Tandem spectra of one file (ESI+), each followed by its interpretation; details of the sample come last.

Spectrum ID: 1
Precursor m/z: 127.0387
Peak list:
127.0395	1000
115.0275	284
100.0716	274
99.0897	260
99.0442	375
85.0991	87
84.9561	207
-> Ion formula probably C6H7O3+. Retention time: 89 s.

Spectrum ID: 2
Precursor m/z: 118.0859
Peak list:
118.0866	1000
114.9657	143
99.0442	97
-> Ion formula probably C5H12NO2+. A better scan would help confirm this. Retention time: 87 s.

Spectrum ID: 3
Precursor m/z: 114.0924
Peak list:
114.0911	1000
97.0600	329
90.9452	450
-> The ion is C6H12NO+. A better scan would help confirm this. Retention time: 62 s.

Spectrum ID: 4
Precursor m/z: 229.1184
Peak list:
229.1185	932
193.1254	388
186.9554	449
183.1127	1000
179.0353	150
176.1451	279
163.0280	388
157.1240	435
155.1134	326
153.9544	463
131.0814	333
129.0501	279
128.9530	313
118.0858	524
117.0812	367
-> The ion is C10H17N2O4+. A better scan would help confirm this. Retention time: 101 s.

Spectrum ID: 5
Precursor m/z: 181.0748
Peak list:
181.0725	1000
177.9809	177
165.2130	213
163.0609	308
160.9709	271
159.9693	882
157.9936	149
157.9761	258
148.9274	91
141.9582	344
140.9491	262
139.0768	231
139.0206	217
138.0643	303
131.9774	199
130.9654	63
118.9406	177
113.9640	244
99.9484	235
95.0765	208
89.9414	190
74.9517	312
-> Reads as inorganic or metal-containing ion. A better scan would help confirm this. Retention time: 73 s.

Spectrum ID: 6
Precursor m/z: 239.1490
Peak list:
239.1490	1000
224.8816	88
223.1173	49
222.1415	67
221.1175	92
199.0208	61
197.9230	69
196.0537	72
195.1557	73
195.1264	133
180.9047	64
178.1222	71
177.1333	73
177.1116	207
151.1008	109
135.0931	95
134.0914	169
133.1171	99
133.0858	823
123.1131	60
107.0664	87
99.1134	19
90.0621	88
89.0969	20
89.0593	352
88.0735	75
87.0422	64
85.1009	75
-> Likely pentaethylene glycol, OCCOCCOCCOCCOCCO (C10H22O6, [M+H]+). Likely class: Organooxygen compounds. A better scan would help confirm this. Retention time: 115 s.
Possible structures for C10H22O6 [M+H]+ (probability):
pentaethylene glycol, OCCOCCOCCOCCOCCO, p=0.83
other, p=0.17
Annotated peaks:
85.1009 C6H13+
89.0593 C4H9O2+ (piece *CCOCCO)
133.0858 C6H13O3+ (piece *CCOCCOCCO)
177.1116 C8H17O4+ (piece *CCOCCOCCOCCO)
223.1173 C9H19O6+ (CH4 lost)
239.1490 C10H23O6+ precursor

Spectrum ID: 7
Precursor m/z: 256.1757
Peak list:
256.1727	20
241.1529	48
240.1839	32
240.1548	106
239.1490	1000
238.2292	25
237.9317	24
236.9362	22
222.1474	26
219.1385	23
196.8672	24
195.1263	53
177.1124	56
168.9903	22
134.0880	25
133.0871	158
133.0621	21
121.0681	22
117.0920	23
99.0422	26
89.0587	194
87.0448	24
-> Likely pentaethylene glycol, OCCOCCOCCOCCOCCO (C10H22O6, [M+NH4]+). Retention time: 114 s.
Possible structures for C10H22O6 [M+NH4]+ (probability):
pentaethylene glycol, OCCOCCOCCOCCOCCO, p=0.88
other, p=0.12
Annotated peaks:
89.0587 C4H9O2+ (piece *CCOCCO)
133.0871 C6H13O3+ (piece *CCOCCOCCO)
177.1124 C8H17O4+ (piece *CCOCCOCCOCCO)
239.1490 C10H23O6+ (NH3 lost)
256.1727 C10H26NO6+ precursor

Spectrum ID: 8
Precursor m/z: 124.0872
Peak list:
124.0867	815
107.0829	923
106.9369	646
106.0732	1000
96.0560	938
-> Ion formula probably C6H10N3+. Retention time: 95 s.

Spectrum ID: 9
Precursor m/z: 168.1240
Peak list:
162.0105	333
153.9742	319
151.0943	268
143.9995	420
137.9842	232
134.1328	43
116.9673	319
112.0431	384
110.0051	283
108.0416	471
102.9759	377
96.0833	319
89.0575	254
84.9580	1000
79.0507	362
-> Ion formula probably C6H18NO4+. This ion alone may not settle the call. Some main peaks are unassigned, so the spectrum may be mixed. Retention time: 71 s.

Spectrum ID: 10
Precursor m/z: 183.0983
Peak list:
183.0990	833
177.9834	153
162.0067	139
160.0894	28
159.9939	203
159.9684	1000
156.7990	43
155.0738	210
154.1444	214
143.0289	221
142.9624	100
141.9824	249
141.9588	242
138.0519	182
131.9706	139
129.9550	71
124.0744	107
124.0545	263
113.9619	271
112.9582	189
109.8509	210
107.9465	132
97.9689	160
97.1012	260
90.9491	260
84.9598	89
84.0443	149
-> Reads as inorganic or metal-containing ion. A better scan would help confirm this. Retention time: 97 s.

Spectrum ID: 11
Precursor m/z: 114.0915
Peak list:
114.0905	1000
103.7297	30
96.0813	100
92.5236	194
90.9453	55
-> Ion C6H12NO+, likely [M+H]+ of C6H11NO; structure open. Retention time: 92 s.

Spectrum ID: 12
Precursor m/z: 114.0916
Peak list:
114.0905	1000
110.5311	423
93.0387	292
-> Ion formula probably C6H12NO+. A better scan would help confirm this. Retention time: 77 s.

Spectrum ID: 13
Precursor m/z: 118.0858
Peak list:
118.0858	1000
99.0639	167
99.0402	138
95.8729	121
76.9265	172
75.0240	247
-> Ion formula probably C5H12NO2+. Retention time: 120 s.

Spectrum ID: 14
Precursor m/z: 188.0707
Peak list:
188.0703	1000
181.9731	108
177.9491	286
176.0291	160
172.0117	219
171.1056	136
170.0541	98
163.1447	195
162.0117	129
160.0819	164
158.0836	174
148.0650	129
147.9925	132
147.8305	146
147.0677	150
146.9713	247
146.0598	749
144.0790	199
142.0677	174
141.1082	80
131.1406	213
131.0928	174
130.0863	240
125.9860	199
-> The ion is C11H10NO2+. Some main peaks are unassigned, so the spectrum may be mixed. Retention time: 87 s.

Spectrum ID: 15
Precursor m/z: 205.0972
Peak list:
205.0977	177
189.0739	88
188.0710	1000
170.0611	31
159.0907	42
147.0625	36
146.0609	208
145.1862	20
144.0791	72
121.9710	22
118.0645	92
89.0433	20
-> Likely Tryptophan, NC(Cc1c[nH]c2ccccc12)C(=O)O (C11H12N2O2, [M+H]+). Likely class: Indoles and derivatives. Retention time: 85 s.
Possible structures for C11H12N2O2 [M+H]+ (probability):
Tryptophan, NC(Cc1c[nH]c2ccccc12)C(=O)O, p=0.82
other, p=0.18
Annotated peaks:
118.0645 C8H8N+ (piece *c1c[nH]c2ccccc12)
146.0609 C9H8NO+ (C2H5NO lost)
159.0907 C10H11N2+ tryptophan immonium
188.0710 C11H10NO2+ (NH3 lost)
205.0977 C11H13N2O2+ precursor

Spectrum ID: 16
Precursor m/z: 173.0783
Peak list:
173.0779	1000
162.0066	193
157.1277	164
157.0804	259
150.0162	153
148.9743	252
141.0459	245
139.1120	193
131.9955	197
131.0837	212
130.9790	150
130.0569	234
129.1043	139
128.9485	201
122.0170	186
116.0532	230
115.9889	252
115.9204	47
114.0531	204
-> The ion is C6H14NaO4+. This ion alone may not settle the call. Some main peaks are unassigned, so the spectrum may be mixed. Retention time: 90 s.

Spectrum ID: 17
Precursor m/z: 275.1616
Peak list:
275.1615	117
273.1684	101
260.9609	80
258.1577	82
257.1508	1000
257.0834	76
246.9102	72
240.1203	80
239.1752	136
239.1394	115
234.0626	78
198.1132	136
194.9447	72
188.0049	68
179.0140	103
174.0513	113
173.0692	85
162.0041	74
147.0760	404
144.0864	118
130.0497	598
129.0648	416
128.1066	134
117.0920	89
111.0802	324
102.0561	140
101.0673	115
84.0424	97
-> [M+H]+ of C12H22N2O5; best candidate, uncertain: N(2)-(3-hydroxy-3-methylhexanoyl)-glutamine, CCCC(C)(O)CC(=O)NC(CCC(N)=O)C(=O)O. Retention time: 123 s.
Possible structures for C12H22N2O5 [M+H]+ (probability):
N(2)-(3-hydroxy-3-methylhexanoyl)-glutamine, CCCC(C)(O)CC(=O)NC(CCC(N)=O)C(=O)O, p=0.56
other, p=0.44
Annotated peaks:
102.0561 C4H8NO2+
111.0802 C7H11O+
117.0920 C6H13O2+
128.1066 C7H14NO+
129.0648 C5H9N2O2+
130.0497 C5H8NO3+
147.0760 C5H11N2O3+
173.0692 C10H9N2O+
198.1132 C10H16NO3+ (C2H7NO2 lost)
239.1394 C12H19N2O3+ (2 H2O lost)
257.1508 C12H21N2O4+ (H2O lost)
275.1615 C12H23N2O5+ precursor

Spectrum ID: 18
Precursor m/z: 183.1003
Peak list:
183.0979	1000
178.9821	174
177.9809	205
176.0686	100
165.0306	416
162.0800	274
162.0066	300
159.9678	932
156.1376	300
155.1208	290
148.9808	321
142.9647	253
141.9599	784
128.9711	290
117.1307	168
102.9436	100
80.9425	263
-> Reads as inorganic or metal-containing ion. A better scan would help confirm this. Retention time: 100 s.

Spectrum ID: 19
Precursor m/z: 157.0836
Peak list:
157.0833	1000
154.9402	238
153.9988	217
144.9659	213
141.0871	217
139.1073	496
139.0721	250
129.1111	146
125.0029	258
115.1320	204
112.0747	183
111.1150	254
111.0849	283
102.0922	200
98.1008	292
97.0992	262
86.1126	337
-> Ion formula probably C6H14NaO3+. This ion alone may not settle the call. Some main peaks are unassigned, so the spectrum may be mixed. Retention time: 71 s.

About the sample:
Organism: Homo sapiens
Mass spectrometer: maXis
This injection: time: week 5; material: skin swab, Armpit; method: C18 positive ESI, maXis Q-TOF; treatment: common beauty products applied; clinical group: healthy
Dataset: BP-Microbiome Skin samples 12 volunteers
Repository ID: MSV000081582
